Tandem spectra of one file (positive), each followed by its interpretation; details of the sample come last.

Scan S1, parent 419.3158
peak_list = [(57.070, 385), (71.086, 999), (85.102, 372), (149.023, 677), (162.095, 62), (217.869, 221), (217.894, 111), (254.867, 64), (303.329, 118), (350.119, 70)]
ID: Likely formula C26H42O4 ([M+H]+, ion C26H43O4+). Estimated probability 0.95. RT = 4.4 min.
Fragment ions: 57.070 C4H9+; 71.086 C5H11+; 85.102 C6H13+; 149.023 C8H5O3+
Candidates for C26H42O4 [M+H]+, with the chance of each: Diisononyl phthalate, CC(C)CCCCCCOC(=O)c1ccccc1C(=O)OCCCCCCC(C)C (30%); Bis(3,5,5-trimethylhexyl) phthalate, CC(CCOC(=O)c1ccccc1C(=O)OCCC(C)CC(C)(C)C)CC(C)(C)C (5%); bis(2,4-dimethylheptyl) benzene-1,2-dicarboxylate, CCCC(C)CC(C)COC(=O)c1ccccc1C(=O)OCC(C)CC(C)CCC (3%); other (62%)

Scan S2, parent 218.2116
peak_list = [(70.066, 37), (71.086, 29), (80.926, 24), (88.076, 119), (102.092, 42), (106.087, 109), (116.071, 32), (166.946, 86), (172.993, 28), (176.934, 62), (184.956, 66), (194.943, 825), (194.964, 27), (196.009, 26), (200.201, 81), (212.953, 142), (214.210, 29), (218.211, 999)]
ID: Likely formula C12H24O2 ([M+NH4]+, ion C12H28NO2+). RT = 3.8 min

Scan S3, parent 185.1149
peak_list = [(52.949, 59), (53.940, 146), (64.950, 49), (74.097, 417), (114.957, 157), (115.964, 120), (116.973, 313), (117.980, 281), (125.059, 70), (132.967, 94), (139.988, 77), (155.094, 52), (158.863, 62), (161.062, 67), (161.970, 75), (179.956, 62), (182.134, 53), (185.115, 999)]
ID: Reads as inorganic or metal-containing ion. Estimated probability 0.80. RT = 3.9 min

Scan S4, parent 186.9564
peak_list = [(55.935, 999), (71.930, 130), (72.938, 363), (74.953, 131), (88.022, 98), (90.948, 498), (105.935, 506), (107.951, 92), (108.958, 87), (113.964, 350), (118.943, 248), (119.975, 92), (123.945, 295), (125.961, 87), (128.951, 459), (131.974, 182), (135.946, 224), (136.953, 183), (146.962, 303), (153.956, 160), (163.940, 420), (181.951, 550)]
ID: Reads as inorganic or metal-containing ion. Estimated probability 0.80. RT = 4.7 min

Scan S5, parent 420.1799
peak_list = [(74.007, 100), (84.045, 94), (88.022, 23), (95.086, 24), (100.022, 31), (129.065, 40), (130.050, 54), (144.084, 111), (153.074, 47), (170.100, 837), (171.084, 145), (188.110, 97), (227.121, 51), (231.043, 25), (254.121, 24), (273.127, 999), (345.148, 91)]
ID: Low-mass fragments fit 130.050 C5H8NO3+, 84.045 C4H6NO+. RT = 4.0 min

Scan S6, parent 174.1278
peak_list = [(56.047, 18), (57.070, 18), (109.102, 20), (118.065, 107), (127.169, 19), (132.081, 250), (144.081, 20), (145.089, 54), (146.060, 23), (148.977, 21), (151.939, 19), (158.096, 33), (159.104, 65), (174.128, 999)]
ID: [M+H]+ of C12H15N, probably 2,2,4-Trimethyl-1,2-dihydroquinoline, CC1=CC(C)(C)Nc2ccccc21. Estimated probability 0.80. RT = 4.4 min.
Fragment ions: 57.070 C4H9+ (loss of C8H7N); 109.102 C8H13+ (loss of C4H3N); 118.065 C8H8N+ (loss of C4H8); 132.081 C9H10N+ (loss of C3H6); 144.081 C10H10N+ (loss of C2H6); 145.089 C10H11N+•; 158.096 C11H12N+ (loss of CH4); 159.104 C11H13N+•; 174.128 C12H16N+ precursor
Candidates for C12H15N [M+H]+, with the chance of each: 2,2,4-Trimethyl-1,2-dihydroquinoline, CC1=CC(C)(C)Nc2ccccc21 (80%); other (20%)

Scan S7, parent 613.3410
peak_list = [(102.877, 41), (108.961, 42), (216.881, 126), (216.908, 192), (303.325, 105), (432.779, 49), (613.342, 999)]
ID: The ion is C26H54NaO14+. Another ion of the same compound would help confirm this. RT = 3.9 min

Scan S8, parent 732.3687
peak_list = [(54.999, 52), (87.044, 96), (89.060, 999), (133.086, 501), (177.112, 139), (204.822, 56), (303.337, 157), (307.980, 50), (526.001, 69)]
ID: [M+NH4]+ of C28H58O18S; best candidate, uncertain: O=S(=O)(O)OCCOCCOCCOCCOCCOCCOCCOCCOCCOCCOCCOCCOCCOCCO. Estimated probability 0.66. RT = 4.4 min.
Fragment ions: 87.044 C4H7O2+; 89.060 C4H9O2+; 133.086 C6H13O3+; 177.112 C8H17O4+
Candidates for C28H58O18S [M+NH4]+, with the chance of each: O=S(=O)(O)OCCOCCOCCOCCOCCOCCOCCOCCOCCOCCOCCOCCOCCOCCO (66%); other (34%)

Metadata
Organism or sample type: Chondrus crispus
MS platform: Q Exactive HF
Preparation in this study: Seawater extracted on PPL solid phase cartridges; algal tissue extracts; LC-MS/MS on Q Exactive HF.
Material: algal tissue extract
Setting: kelp forest site 2
Dataset: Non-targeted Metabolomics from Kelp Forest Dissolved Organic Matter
